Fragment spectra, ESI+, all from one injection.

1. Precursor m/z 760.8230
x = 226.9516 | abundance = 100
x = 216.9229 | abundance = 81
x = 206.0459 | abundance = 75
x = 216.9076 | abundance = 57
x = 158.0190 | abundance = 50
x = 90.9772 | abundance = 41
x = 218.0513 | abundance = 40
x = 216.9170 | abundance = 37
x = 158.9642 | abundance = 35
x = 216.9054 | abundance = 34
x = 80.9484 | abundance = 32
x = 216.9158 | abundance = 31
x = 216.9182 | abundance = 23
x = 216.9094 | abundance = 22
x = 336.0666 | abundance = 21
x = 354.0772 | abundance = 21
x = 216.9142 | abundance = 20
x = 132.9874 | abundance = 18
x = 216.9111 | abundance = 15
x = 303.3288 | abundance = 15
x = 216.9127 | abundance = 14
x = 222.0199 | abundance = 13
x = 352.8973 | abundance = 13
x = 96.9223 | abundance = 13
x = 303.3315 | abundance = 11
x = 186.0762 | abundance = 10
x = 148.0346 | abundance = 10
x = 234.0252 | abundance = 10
Formula: undetermined. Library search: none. Eluted at 86 s.

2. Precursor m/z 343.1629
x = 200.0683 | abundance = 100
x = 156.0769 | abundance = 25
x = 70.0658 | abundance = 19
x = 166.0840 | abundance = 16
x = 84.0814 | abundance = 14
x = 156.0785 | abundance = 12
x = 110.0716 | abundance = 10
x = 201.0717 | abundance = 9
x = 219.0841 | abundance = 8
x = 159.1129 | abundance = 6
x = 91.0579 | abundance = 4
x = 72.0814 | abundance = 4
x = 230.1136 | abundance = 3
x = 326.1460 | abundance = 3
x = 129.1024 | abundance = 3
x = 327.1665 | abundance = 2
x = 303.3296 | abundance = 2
Fragments: 200.0683 C10H11NNaO2+, 166.0840 C7H13NNaO2+, 70.0658 C4H8N+. Tentative composition C17H24N2NaO4+. Estimated probability 0.84. Eluted at 93 s.

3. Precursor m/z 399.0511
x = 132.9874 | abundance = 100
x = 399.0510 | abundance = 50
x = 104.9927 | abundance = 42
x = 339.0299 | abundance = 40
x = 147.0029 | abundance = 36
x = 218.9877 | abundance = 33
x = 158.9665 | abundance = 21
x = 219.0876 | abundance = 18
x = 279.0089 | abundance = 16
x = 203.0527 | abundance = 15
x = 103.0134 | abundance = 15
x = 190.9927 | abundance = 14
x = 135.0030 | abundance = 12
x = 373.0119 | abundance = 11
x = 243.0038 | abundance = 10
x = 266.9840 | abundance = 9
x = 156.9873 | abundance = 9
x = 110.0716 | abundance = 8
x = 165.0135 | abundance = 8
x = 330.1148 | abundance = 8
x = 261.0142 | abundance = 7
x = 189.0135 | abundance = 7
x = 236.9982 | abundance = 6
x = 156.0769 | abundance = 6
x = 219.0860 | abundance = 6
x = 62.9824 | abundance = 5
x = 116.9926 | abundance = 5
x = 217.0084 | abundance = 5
Precursor loses C2H4O2 to 339.0299, C6H12O6 to 218.9877. By mass alone: 156.0769 C6H10N3O2+, 110.0716 C5H8N3+. Formula: undetermined. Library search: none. Eluted at 94 s.

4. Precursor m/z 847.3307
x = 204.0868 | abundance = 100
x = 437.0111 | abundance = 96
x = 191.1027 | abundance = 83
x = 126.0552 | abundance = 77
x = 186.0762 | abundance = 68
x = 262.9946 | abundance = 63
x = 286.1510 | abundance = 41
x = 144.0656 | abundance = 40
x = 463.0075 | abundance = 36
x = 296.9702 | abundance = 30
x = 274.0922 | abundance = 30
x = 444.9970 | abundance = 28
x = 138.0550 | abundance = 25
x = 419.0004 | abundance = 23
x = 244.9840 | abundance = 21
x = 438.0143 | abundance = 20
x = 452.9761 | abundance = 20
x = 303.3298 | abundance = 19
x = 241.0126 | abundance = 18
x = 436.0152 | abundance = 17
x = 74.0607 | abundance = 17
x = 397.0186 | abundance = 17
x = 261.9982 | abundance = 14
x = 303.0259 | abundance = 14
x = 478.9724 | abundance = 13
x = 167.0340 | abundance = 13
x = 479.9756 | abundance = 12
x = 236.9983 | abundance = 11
Main product ions: 286.1510 C10H24NO8+, 204.0868 C8H14NO5+, 191.1027 C7H15N2O4+, 186.0762 C8H12NO4+, 144.0656 C6H10NO3+, 126.0552 C6H8NO2+. Likely formula C32H54N4O22 ([M+H]+, ion C32H55N4O22+). Class: Organooxygen compounds. Estimated probability 0.75. Eluted at 95 s.
Ranked candidates for C32H54N4O22 [M+H]+: CC(=O)NC1C(OC2C(CO)OC(OC3C(CO)OC(OC4C(CO)OC(O)C(NC(=O)CO)C4O)C(NC(C)=O)C3O)C(NC(C)=O)C2O)OC(CO)C(O)C1O, p=0.20; CC(=O)NC(C(=O)O)C(O)C(OC1OC(CO)C(OC2OC(CO)C(OC3OC(CO)C(O)C(O)C3NC(C)=O)C(O)C2NC(C)=O)C(O)C1NC(C)=O)C(O)CO, p=0.08; CC(=O)NC1C(OC2C(CO)OC(OC3C(O)C(CO)OC(OC4C(CO)OC(O)C(NC(=O)CO)C4O)C3NC(C)=O)C(NC(C)=O)C2O)OC(CO)C(O)C1O (in silico), p=0.03; other, p=0.69

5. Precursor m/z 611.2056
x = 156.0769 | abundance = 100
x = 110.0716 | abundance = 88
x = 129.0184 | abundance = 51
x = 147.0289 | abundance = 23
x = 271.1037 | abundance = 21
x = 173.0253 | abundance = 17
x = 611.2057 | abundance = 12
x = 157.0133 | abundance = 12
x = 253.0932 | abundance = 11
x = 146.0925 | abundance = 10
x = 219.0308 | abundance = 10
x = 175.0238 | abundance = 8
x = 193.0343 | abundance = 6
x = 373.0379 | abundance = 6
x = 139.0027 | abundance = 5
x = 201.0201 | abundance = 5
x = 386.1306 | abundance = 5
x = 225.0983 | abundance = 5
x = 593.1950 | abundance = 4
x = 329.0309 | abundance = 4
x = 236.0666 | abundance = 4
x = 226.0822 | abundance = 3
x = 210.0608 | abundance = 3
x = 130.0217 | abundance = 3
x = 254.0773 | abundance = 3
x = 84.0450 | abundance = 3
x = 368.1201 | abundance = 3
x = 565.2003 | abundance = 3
Fragment formulas: 156.0769 C6H10N3O2+, 129.0184 C5H5O4+, 110.0716 C5H8N3+. Likely formula C23H30N8O12 ([M+H]+, ion C23H31N8O12+). Estimated probability 0.74. Eluted at 97 s.
Ranked candidates for C23H30N8O12 [M+H]+: NC(=O)CC(NC(=O)C(CC(=O)O)NC(=O)C1CCC(=O)N1)C(=O)NC(CC(=O)O)C(=O)NC(Cc1cnc[nH]1)C(=O)O (in silico), p=0.10; other, p=0.90

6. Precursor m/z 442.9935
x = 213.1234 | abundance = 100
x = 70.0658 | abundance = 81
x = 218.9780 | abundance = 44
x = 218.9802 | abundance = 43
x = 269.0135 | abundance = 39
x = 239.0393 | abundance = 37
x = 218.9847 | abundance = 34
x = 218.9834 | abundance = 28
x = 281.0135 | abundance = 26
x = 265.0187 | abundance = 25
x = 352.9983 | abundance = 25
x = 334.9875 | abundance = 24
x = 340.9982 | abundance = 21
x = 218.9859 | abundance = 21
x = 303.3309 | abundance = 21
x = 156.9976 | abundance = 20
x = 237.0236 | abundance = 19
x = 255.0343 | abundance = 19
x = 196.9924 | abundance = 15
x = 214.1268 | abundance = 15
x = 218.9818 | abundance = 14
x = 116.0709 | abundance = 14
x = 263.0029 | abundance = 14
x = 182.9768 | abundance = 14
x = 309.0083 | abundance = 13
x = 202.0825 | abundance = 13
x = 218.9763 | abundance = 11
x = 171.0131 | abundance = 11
By mass alone: 116.0709 C5H10NO2+. Formula: undetermined. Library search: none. Eluted at 139 s.

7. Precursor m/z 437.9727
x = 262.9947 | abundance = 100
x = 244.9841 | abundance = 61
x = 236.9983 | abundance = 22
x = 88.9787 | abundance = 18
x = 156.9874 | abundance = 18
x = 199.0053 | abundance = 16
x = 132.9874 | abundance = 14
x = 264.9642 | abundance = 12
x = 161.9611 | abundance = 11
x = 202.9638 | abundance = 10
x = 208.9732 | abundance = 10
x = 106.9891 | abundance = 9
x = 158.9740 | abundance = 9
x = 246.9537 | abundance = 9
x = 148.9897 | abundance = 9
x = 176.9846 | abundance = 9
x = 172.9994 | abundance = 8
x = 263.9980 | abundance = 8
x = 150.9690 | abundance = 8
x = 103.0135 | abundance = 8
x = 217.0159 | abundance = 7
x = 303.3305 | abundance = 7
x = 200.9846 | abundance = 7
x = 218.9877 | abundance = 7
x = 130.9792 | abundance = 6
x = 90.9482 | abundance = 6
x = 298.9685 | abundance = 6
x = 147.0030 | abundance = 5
Likely inorganic or metal-containing ion. Estimated probability 0.80. Eluted at 142 s.

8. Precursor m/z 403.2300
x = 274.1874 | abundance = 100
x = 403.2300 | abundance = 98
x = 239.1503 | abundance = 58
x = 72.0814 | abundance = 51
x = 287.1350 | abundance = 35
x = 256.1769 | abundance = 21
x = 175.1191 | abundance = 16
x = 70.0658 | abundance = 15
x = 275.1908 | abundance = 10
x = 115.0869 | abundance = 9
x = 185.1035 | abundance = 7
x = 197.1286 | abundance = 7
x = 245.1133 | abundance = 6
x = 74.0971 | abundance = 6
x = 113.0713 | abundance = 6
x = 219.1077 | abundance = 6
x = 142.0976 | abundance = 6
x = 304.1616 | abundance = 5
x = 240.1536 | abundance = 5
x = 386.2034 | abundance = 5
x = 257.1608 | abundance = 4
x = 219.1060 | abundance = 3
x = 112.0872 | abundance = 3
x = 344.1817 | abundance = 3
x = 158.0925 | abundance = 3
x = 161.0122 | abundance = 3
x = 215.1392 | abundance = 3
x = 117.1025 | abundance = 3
Precursor loses C5H7NO3 to 274.1874. Fragment formulas: 274.1874 C11H24N5O3+, 239.1503 C11H19N4O2+, 72.0814 C4H10N+. Tentatively Val-Arg-Glu, CC(C)C(N)C(=O)NC(CCCN=C(N)N)C(=O)NC(CCC(=O)O)C(=O)O or a related isomer (C16H30N6O6, [M+H]+). Class: Polypeptides. Estimated probability 0.51. Eluted at 145 s.
Ranked candidates for C16H30N6O6 [M+H]+: Val-Arg-Glu, CC(C)C(N)C(=O)NC(CCCN=C(N)N)C(=O)NC(CCC(=O)O)C(=O)O, p=0.38; other, p=0.62

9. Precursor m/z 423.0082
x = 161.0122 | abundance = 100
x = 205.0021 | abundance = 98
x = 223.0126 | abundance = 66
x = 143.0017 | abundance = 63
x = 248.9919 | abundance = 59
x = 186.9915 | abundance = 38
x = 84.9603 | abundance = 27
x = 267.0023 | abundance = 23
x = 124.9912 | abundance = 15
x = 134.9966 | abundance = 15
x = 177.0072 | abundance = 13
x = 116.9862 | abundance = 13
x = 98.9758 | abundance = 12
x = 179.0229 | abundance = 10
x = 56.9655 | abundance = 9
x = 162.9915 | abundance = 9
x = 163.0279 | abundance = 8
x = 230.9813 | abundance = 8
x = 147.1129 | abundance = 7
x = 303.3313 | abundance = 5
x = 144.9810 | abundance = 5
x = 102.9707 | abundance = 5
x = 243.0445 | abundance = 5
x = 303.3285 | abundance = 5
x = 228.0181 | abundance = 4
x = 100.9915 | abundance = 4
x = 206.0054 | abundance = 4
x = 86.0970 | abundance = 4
Likely metal adduct ion. Estimated probability 0.62. Eluted at 146 s.

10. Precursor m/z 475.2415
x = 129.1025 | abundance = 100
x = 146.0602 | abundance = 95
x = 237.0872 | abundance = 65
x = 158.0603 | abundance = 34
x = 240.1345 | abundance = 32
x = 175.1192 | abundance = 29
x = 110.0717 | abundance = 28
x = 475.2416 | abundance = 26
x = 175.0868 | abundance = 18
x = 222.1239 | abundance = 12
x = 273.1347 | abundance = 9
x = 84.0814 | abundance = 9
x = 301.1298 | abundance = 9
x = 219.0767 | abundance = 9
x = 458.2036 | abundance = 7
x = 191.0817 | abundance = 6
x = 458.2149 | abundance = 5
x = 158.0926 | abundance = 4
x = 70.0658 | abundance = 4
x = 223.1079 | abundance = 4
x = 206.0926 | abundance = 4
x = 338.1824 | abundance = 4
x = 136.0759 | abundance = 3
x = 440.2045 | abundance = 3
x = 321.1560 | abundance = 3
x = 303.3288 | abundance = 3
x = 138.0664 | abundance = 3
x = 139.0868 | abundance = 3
By mass alone: 129.1025 C6H13N2O+, 110.0717 C5H8N3+. Possible markers: 110.0717 (histidine immonium). Candidate ion formulas, none certain: C21H31N8O5+ (94% of fragment height). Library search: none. Eluted at 149 s.

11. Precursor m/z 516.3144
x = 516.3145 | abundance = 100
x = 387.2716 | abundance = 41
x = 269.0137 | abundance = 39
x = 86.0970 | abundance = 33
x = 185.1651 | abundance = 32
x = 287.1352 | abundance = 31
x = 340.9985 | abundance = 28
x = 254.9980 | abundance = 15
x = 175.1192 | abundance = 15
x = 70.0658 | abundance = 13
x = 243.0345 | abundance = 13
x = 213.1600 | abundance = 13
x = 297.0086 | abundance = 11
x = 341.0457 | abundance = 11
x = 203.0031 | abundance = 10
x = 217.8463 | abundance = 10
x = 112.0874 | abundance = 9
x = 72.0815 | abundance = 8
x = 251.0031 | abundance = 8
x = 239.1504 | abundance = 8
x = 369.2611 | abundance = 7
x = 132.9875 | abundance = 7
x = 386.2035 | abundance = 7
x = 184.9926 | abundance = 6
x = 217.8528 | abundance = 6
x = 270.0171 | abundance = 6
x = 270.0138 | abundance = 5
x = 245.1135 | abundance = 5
Precursor loses C5H7NO3 to 387.2716. By mass alone: 112.0874 C5H10N3+, 86.0970 C5H12N+. Possible markers: 86.0970 (leucine or isoleucine immonium). Formula: undetermined. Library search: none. Eluted at 149 s.

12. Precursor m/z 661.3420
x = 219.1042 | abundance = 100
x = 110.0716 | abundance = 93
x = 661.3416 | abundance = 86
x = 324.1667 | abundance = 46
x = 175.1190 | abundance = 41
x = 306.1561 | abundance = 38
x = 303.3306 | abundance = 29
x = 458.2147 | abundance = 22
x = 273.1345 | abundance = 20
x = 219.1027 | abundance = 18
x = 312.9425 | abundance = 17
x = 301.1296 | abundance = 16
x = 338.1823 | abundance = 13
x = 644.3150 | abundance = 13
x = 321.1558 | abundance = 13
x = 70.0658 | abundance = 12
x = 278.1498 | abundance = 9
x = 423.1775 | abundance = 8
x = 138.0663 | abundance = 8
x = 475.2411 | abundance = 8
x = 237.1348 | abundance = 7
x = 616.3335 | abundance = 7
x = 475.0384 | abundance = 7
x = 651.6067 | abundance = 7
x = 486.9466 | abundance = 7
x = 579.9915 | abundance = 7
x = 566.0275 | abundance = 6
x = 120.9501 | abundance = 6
Precursor loses NH3 to 644.3150. By mass alone: 138.0663 C6H8N3O+, 110.0716 C5H8N3+. Possible markers: 110.0716 (histidine immonium). Formula: undetermined. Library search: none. Eluted at 152 s.

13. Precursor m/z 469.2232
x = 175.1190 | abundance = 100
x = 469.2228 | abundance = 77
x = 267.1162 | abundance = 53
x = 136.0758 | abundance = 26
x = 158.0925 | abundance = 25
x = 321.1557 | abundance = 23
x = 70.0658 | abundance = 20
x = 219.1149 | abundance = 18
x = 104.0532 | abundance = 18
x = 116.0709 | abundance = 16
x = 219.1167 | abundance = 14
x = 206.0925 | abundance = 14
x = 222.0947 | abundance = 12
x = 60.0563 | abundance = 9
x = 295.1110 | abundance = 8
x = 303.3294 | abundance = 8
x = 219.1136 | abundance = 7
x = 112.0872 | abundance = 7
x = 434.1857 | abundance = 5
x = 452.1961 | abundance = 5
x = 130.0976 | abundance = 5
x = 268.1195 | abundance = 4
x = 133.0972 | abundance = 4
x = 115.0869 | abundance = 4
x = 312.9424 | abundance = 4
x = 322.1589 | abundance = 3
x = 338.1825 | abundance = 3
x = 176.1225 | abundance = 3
Tentative composition C20H33N6O5S+. Class: Polypeptides. Estimated probability 0.66. Eluted at 162 s.
Ranked candidates for C20H32N6O5S [M+H]+: Tyr-Met-Arg, CSCCC(NC(=O)C(N)Cc1ccc(O)cc1)C(=O)NC(CCCN=C(N)N)C(=O)O, p=0.13; Met-Tyr-Arg, CSCCC(N)C(=O)NC(Cc1ccc(O)cc1)C(=O)NC(CCCN=C(N)N)C(=O)O, p=0.12; CSCCC(N)C(=O)NC(Cc1ccccc1O)C(=O)NC(CCCN=C(N)N)C(=O)O (in silico), p=0.04; CS(=O)CCC(NC(=O)C(N)Cc1ccccc1)C(=O)NC(CCCNC(=N)N)C(=O)O (in silico), p=0.03; other, p=0.68

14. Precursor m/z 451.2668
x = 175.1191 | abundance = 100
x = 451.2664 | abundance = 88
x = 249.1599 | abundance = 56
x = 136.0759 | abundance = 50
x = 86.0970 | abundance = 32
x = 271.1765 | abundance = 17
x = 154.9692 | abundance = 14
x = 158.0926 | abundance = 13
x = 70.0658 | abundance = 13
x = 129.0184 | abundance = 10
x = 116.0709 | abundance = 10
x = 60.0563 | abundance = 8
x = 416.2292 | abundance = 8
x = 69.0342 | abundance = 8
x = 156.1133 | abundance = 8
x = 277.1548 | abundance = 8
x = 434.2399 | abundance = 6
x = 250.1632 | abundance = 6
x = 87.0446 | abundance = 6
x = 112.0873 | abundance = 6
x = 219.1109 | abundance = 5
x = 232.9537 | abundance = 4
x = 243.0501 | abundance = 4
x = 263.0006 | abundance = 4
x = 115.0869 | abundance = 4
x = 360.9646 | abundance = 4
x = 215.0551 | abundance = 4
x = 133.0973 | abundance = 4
Tentatively tyrosylisoleucylarginine, CCC(C)C(NC(=O)C(N)Cc1ccc(O)cc1)C(=O)NC(CCCN=C(N)N)C(=O)O or a related isomer (C21H34N6O5, [M+H]+). Class: Polypeptides. Estimated probability 0.52. Eluted at 169 s.
Ranked candidates for C21H34N6O5 [M+H]+: tyrosylleucylarginine, CC(C)CC(NC(=O)C(N)Cc1ccc(O)cc1)C(=O)NC(CCCN=C(N)N)C(=O)O, p=0.08; tyrosylisoleucylarginine, CCC(C)C(NC(=O)C(N)Cc1ccc(O)cc1)C(=O)NC(CCCN=C(N)N)C(=O)O, p=0.05; other, p=0.87

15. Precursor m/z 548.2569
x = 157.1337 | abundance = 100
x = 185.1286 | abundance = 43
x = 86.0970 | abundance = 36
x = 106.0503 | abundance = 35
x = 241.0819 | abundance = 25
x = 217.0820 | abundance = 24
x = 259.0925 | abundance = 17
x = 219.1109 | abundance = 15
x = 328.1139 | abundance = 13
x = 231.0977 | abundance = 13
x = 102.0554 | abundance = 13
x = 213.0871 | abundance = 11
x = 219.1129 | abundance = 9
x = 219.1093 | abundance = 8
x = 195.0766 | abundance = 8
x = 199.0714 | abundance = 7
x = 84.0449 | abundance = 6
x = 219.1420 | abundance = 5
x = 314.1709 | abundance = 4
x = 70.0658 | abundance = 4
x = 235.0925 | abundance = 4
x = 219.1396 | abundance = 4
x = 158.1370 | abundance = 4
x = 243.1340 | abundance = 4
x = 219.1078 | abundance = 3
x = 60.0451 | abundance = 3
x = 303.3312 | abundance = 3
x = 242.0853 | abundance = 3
By mass alone: 157.1337 C8H17N2O+, 106.0503 C3H8NO3+, 86.0970 C5H12N+. Possible markers: 86.0970 (leucine or isoleucine immonium). Candidate ion formulas, none certain: C22H38N5O11+ (95% of fragment height). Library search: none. Eluted at 173 s.

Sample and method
Source: Vipera
MS platform: Q Exactive HF
Preparation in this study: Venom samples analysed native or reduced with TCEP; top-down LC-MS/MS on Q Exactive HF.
Run details: treatment: native (not reduced); material: venom
Data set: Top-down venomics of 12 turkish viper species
Keywords: Venom, Top-down proteomics, Top-down venomics
